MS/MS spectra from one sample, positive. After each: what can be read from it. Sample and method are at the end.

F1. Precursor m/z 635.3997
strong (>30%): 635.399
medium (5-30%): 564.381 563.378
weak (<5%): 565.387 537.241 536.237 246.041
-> Best ion formula, uncertain: C30H60NaO12+. Another ion of the same compound would help confirm this. Eluted at 5.6 min.

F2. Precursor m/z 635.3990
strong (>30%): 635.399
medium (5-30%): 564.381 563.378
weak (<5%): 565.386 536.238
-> Best ion formula, uncertain: C30H60NaO12+. Another ion of the same compound would help confirm this. Eluted at 5.7 min.

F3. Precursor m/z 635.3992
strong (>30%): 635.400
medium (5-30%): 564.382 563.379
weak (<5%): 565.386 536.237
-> Best ion formula, uncertain: C30H60NaO12+. Another ion of the same compound would help confirm this. Eluted at 5.7 min.

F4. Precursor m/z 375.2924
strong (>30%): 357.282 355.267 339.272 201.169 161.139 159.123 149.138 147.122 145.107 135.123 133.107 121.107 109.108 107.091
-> The ion is C24H39O3+. Much of the strong signal is not assigned to this ion. Eluted at 5.7 min.

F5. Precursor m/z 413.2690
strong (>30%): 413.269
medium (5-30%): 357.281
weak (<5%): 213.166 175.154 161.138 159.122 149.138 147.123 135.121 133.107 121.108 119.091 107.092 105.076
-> Best ion formula, uncertain: C24H38NaO4+. A better scan would help confirm this. Eluted at 5.7 min.

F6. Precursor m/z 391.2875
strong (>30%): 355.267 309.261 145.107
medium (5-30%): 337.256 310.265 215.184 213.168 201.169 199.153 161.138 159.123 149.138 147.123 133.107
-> The ion is C24H39O4+. A better scan would help confirm this. Much of the strong signal is not assigned to this ion. Eluted at 5.7 min.

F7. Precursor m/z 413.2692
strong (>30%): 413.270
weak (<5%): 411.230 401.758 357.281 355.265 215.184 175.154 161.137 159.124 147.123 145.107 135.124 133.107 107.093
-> C24H38NaO4+; most likely C24H38O4 as [M+Na]+. No structure assigned. Eluted at 5.7 min.

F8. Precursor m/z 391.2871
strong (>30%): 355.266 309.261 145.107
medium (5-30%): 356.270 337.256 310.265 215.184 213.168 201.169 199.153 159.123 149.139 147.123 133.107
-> The ion is C24H39O4+. A better scan would help confirm this. Much of the strong signal is not assigned to this ion. Eluted at 5.8 min.

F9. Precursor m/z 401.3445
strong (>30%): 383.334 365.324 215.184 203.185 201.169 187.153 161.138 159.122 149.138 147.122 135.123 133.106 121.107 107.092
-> The ion is C27H45O2+. Much of the strong signal is not assigned to this ion. Eluted at 5.8 min.

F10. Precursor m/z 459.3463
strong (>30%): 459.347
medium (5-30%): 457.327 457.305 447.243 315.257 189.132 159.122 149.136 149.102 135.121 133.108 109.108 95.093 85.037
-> Best ion formula, uncertain: C29H47O4+. A better scan would help confirm this. Eluted at 5.8 min.

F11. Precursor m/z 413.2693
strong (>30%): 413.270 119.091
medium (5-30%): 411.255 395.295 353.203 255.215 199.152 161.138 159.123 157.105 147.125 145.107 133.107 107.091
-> C24H38NaO4+; most likely C24H38O4 as [M+Na]+. No structure assigned. Much of the strong signal is not assigned to this ion. Eluted at 5.9 min.

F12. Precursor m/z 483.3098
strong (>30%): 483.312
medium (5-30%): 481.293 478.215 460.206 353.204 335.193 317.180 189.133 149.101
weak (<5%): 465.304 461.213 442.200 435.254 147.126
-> Small ions: 147.126 C5H15N4O+. No confident formula. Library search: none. Eluted at 5.9 min.

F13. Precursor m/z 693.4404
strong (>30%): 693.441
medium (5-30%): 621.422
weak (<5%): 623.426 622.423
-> C33H66NaO13+; most likely C33H66O13 as [M+Na]+. No structure assigned. Another ion of the same compound would help confirm this. Eluted at 5.9 min.

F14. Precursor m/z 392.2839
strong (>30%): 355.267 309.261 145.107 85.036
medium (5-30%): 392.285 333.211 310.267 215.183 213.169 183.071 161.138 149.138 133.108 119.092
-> Best ion formula, uncertain: C23H38NO4+. A better scan would help confirm this. Much of the strong signal is not assigned to this ion. Eluted at 5.9 min.

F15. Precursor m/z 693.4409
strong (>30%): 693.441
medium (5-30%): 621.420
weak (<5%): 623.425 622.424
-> C33H66NaO13+; most likely C33H66O13 as [M+Na]+. No structure assigned. Another ion of the same compound would help confirm this. Eluted at 5.9 min.

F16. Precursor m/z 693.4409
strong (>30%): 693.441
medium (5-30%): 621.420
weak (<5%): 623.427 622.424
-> C33H66NaO13+; most likely C33H66O13 as [M+Na]+. No structure assigned. Another ion of the same compound would help confirm this. Eluted at 6.0 min.

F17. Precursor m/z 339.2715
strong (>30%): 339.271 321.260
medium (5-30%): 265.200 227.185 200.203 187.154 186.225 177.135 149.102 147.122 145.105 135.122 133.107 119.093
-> Best ion formula, uncertain: C24H35O+. A better scan would help confirm this. Much of the strong signal is not assigned to this ion. Eluted at 6.1 min.

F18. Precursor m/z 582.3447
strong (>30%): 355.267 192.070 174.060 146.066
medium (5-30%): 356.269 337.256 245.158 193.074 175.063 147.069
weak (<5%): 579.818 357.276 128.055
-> Best ion formula, uncertain: C34H48NO7+. A better scan would help confirm this. Eluted at 6.2 min.

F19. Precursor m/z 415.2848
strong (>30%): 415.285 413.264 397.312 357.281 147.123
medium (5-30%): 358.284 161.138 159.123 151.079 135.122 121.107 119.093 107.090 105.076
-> Best ion formula, uncertain: C24H40NaO4+. Much of the strong signal is not assigned to this ion. Eluted at 6.2 min.

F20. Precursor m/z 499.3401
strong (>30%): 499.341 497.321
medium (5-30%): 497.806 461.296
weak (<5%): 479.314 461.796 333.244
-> Ranked ion formulas (unconfirmed): C26H47N2O7+ 0.09. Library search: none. Eluted at 6.2 min.

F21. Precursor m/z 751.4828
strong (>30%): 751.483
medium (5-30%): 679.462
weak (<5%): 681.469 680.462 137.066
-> Best ion formula, uncertain: C36H72NaO14+. Another ion of the same compound would help confirm this. Eluted at 6.2 min.

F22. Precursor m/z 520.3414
strong (>30%): 184.078 [C12H10NO+]
medium (5-30%): 520.341 [C26H51NO7P+ (precursor)] 467.271 449.259 431.249 185.082 125.006 104.113 86.104
weak (<5%): 502.331 450.264
-> C26H51NO7P+; most likely C26H50NO7P as [M+H]+. No structure assigned. Class: Glycerophospholipids. Eluted at 6.3 min.

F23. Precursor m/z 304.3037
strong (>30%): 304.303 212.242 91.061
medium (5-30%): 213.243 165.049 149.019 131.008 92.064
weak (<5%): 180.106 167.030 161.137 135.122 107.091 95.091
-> Best ion formula, uncertain: C21H38N+. A better scan would help confirm this. Much of the strong signal is not assigned to this ion. Eluted at 6.4 min.

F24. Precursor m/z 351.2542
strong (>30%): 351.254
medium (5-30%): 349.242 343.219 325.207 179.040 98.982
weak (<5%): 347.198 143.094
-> Best ion formula, uncertain: C19H36NaO4+. Another ion of the same compound would help confirm this. Eluted at 6.5 min.

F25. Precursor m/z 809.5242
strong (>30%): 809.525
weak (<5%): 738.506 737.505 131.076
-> Best ion formula, uncertain: C39H78NaO15+. Another ion of the same compound would help confirm this. Eluted at 6.5 min.

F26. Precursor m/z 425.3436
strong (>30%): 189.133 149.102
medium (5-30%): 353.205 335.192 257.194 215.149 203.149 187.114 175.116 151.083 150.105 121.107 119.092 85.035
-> Best ion formula, uncertain: C29H45O2+. Much of the strong signal is not assigned to this ion. Eluted at 6.6 min.

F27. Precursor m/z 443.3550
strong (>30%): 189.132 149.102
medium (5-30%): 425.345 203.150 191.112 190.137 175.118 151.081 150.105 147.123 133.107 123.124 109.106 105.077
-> The ion is C29H47O3+. A better scan would help confirm this. Much of the strong signal is not assigned to this ion. Eluted at 6.6 min.

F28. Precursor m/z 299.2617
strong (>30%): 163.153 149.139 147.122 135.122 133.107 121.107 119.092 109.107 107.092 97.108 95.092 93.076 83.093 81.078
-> The ion is C18H35O3+. Another ion of the same compound would help confirm this. Much of the strong signal is not assigned to this ion. Eluted at 6.7 min.

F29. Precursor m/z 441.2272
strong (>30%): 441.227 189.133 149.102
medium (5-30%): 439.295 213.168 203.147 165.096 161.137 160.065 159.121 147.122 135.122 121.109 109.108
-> The ion is C24H34NaO6+. A better scan would help confirm this. Eluted at 6.9 min.

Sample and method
Sample origin: Mus musculus
MS platform: impact
Preparation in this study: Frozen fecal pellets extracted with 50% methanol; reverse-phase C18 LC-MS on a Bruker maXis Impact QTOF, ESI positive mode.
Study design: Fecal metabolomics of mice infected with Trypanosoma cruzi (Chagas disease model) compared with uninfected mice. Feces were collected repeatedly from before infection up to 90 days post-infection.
Run details: health: Chagas disease (infected); treatment: Trypanosoma cruzi infection (CL+Luc); infection phase: post; latitude and longitude as deposited: 32.84 N, 117.26 W; time: day 90 post-infection; method: LC-MS C18 positive ESI, maXis Impact; extract: 50% methanol; material: feces
Keywords: Chagas, fecal, Trypanosoma cruzi
